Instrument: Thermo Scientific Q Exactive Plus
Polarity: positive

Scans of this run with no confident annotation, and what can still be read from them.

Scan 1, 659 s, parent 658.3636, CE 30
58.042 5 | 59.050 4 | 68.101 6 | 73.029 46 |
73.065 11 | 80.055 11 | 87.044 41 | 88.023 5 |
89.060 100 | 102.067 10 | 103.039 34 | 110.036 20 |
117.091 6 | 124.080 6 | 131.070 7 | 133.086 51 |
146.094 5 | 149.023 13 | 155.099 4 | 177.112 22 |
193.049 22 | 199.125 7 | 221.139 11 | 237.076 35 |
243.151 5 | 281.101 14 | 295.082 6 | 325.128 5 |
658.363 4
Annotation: Low-mass fragments fit 131.070 C6H11O3+, 117.091 C6H13O2+, 103.039 C4H7O3+, 89.060 C4H9O2+, 87.044 C4H7O2+, 73.065 C4H9O+, 73.029 C3H5O2+. Often a marker: 89.060 (polyethylene glycol unit); isomers are possible. The spectrum may be mixed.

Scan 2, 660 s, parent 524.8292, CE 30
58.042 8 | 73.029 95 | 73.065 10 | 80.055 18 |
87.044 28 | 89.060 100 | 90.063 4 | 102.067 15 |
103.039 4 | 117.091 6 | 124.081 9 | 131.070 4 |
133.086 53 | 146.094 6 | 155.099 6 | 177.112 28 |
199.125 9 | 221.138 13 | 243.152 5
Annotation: Low-mass fragments fit 117.091 C6H13O2+, 89.060 C4H9O2+, 87.044 C4H7O2+, 73.065 C4H9O+, 73.029 C3H5O2+. Often a marker: 89.060 (polyethylene glycol unit); isomers are possible. The spectrum may be mixed.

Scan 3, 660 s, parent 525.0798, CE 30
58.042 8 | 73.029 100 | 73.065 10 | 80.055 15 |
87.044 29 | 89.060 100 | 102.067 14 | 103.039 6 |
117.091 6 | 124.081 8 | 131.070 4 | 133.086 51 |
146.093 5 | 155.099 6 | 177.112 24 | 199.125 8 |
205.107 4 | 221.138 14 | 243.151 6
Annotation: Low-mass fragments fit 117.091 C6H13O2+, 103.039 C4H7O3+, 89.060 C4H9O2+, 87.044 C4H7O2+, 73.065 C4H9O+, 73.029 C3H5O2+. Often a marker: 89.060 (polyethylene glycol unit); isomers are possible. The spectrum may be mixed.

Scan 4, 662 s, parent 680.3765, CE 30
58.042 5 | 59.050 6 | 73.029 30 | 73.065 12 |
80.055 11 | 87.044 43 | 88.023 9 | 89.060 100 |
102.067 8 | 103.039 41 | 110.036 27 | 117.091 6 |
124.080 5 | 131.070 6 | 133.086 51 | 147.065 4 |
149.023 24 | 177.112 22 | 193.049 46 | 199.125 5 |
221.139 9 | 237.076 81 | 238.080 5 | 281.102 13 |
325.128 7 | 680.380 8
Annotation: Tentative formulas, best first: C32H59NO12P+ (93% of fragment height); C37H55NNaO9+ (93% of fragment height). Low-mass fragments fit 131.070 C6H11O3+, 117.091 C6H13O2+, 103.039 C4H7O3+, 89.060 C4H9O2+, 87.044 C4H7O2+, 73.065 C4H9O+, 73.029 C3H5O2+, 59.050 C3H7O+. Often a marker: 89.060 (polyethylene glycol unit); isomers are possible.

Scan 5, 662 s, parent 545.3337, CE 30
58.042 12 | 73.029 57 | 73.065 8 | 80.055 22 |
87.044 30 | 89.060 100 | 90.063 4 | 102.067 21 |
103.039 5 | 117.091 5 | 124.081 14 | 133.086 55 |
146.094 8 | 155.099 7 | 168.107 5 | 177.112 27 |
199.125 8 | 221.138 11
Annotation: Tentative formulas, best first: C27H50N2O7P+ (84% of fragment height). Low-mass fragments fit 117.091 C6H13O2+, 89.060 C4H9O2+, 87.044 C4H7O2+, 73.065 C4H9O+, 73.029 C3H5O2+. Often a marker: 89.060 (polyethylene glycol unit); isomers are possible. The spectrum may be mixed.

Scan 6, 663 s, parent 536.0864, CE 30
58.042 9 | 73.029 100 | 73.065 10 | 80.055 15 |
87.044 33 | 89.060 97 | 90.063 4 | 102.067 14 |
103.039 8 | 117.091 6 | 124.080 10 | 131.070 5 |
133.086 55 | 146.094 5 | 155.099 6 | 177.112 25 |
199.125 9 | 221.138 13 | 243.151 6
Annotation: Low-mass fragments fit 117.091 C6H13O2+, 103.039 C4H7O3+, 89.060 C4H9O2+, 87.044 C4H7O2+, 73.065 C4H9O+, 73.029 C3H5O2+. Often a marker: 89.060 (polyethylene glycol unit); isomers are possible. The spectrum may be mixed.

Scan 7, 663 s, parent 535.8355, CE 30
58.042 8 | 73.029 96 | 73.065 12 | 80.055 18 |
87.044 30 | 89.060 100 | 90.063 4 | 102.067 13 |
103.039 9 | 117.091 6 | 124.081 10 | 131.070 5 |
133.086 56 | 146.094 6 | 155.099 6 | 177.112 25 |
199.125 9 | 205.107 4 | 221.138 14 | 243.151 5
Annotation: Low-mass fragments fit 131.070 C6H11O3+, 117.091 C6H13O2+, 103.039 C4H7O3+, 89.060 C4H9O2+, 87.044 C4H7O2+, 73.065 C4H9O+, 73.029 C3H5O2+. Often a marker: 89.060 (polyethylene glycol unit); isomers are possible. The spectrum may be mixed.

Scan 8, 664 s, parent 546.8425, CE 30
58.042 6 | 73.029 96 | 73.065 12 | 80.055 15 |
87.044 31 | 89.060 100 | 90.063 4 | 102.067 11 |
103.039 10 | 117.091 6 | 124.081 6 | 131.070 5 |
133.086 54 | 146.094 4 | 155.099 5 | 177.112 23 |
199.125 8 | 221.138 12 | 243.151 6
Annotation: Low-mass fragments fit 131.070 C6H11O3+, 117.091 C6H13O2+, 103.039 C4H7O3+, 89.060 C4H9O2+, 87.044 C4H7O2+, 73.065 C4H9O+, 73.029 C3H5O2+. Often a marker: 89.060 (polyethylene glycol unit); isomers are possible. The spectrum may be mixed.

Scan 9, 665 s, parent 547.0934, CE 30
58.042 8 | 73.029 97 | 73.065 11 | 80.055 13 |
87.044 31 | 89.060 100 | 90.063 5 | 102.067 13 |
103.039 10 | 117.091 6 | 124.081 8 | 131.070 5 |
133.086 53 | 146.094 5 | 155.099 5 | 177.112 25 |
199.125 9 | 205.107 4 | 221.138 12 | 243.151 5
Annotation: Low-mass fragments fit 117.091 C6H13O2+, 103.039 C4H7O3+, 89.060 C4H9O2+, 87.044 C4H7O2+, 73.065 C4H9O+, 73.029 C3H5O2+. Often a marker: 89.060 (polyethylene glycol unit); isomers are possible. The spectrum may be mixed.

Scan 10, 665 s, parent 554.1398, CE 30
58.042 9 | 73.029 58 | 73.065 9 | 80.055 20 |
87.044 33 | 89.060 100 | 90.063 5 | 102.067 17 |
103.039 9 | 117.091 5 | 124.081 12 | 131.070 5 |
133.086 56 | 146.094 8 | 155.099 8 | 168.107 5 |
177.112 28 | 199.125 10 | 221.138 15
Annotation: Low-mass fragments fit 131.070 C6H11O3+, 117.091 C6H13O2+, 103.039 C4H7O3+, 89.060 C4H9O2+, 87.044 C4H7O2+, 73.065 C4H9O+, 73.029 C3H5O2+. Often a marker: 89.060 (polyethylene glycol unit); isomers are possible. The spectrum may be mixed.

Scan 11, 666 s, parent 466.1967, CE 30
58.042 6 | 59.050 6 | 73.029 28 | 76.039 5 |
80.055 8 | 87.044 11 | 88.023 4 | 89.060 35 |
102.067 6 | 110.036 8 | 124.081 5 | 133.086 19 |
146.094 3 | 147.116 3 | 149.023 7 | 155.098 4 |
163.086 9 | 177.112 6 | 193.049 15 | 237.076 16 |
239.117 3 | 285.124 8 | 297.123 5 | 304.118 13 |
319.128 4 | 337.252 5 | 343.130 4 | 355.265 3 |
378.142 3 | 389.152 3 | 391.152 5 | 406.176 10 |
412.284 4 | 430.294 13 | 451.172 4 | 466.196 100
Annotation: Best ion formula, uncertain: C25H28N3O6+. The call may need more than this one scan. Confidence 0.66.
Possible structures for C25H27N3O6 [M+H]+ (probability): Uroerythrin, C=CC1=C(C)C(=O)N=C1C=c1[nH]c(=Cc2[nH]c(O)c(C)c2CCC(=O)O)c(CCC(=O)O)c1C, p=0.16; C=CC1=C(C)C(=Cc2[nH]c(C=C3NC(=O)C(C)=C3CCC(=O)O)c(CCC(=O)O)c2C)NC1=O, p=0.15; none of these, p=0.69
Fragment ions: 466.196 C25H28N3O6+ precursor; 451.172 C24H25N3O6+•; 406.176 C23H24N3O4+ (C2H4O2 lost); 343.130 C21H17N3O2+•; 319.128 C16H19N2O5+; 304.118 C16H18NO5+; 297.123 C17H17N2O3+; 285.124 C16H17N2O3+; 239.117 C15H15N2O+; 237.076 C12H13O5+; 193.049 C10H9O4+; 163.086 C9H11N2O+; 149.023 C8H5O3+; 147.116 C11H15+; 110.036 C6H6O2+•; 87.044 C4H7O2+; 76.039 C2H6NO2+; 73.029 C3H5O2+; 59.050 C3H7O+

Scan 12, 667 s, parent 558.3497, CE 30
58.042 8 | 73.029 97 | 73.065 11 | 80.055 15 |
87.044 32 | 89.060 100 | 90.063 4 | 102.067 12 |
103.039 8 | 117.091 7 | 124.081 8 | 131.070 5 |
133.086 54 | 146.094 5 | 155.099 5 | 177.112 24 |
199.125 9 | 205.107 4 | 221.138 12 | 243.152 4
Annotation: Low-mass fragments fit 131.070 C6H11O3+, 117.091 C6H13O2+, 103.039 C4H7O3+, 89.060 C4H9O2+, 87.044 C4H7O2+, 73.065 C4H9O+, 73.029 C3H5O2+. Often a marker: 89.060 (polyethylene glycol unit); isomers are possible. The spectrum may be mixed.

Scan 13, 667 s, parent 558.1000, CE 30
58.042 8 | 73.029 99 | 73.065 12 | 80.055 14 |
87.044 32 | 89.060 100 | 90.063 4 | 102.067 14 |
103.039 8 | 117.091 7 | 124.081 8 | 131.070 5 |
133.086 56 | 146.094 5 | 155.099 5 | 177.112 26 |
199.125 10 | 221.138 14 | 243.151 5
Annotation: Tentative formulas, best first: C22H25NO14P+ (89% of fragment height). Low-mass fragments fit 131.070 C6H11O3+, 117.091 C6H13O2+, 103.039 C4H7O3+, 89.060 C4H9O2+, 87.044 C4H7O2+, 73.065 C4H9O+, 73.029 C3H5O2+. Often a marker: 89.060 (polyethylene glycol unit); isomers are possible. The spectrum may be mixed.

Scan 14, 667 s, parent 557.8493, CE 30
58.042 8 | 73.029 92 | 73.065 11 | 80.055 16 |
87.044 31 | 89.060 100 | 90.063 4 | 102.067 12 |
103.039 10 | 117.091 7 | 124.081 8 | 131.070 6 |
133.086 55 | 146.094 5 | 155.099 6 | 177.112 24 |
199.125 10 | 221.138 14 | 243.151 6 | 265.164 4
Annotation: Low-mass fragments fit 131.070 C6H11O3+, 117.091 C6H13O2+, 103.039 C4H7O3+, 89.060 C4H9O2+, 87.044 C4H7O2+, 73.065 C4H9O+, 73.029 C3H5O2+. Often a marker: 89.060 (polyethylene glycol unit); isomers are possible. The spectrum may be mixed.

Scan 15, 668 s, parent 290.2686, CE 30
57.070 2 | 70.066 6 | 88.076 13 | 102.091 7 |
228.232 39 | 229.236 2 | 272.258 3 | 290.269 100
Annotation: [M+H]+ of C16H35NO3; probably 2-[decyl-[2-(2-hydroxyethoxy)ethyl]amino]ethanol, CCCCCCCCCCN(CCO)CCOCCO or a near isomer. Confidence 0.72.
Possible structures for C16H35NO3 [M+H]+ (probability): 2-[decyl-[2-(2-hydroxyethoxy)ethyl]amino]ethanol, CCCCCCCCCCN(CCO)CCOCCO, p=0.72; none of these, p=0.28
Fragment ions: 290.269 C16H36NO3+ precursor; 272.258 C16H34NO2+ (H2O lost); 228.232 C14H30NO+ (C2H6O2 lost); 102.091 C5H12NO+; 88.076 C4H10NO+; 70.066 C4H8N+; 57.070 C4H9+

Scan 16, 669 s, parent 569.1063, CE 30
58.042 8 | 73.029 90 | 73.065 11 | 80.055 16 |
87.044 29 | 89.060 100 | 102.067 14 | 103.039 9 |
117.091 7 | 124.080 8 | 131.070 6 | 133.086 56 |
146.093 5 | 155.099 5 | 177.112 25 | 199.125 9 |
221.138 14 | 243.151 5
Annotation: Tentative formulas, best first: C24H26O14P+ (89% of fragment height). Low-mass fragments fit 131.070 C6H11O3+, 117.091 C6H13O2+, 103.039 C4H7O3+, 89.060 C4H9O2+, 87.044 C4H7O2+, 73.065 C4H9O+, 73.029 C3H5O2+. Often a marker: 89.060 (polyethylene glycol unit); isomers are possible. The spectrum may be mixed.
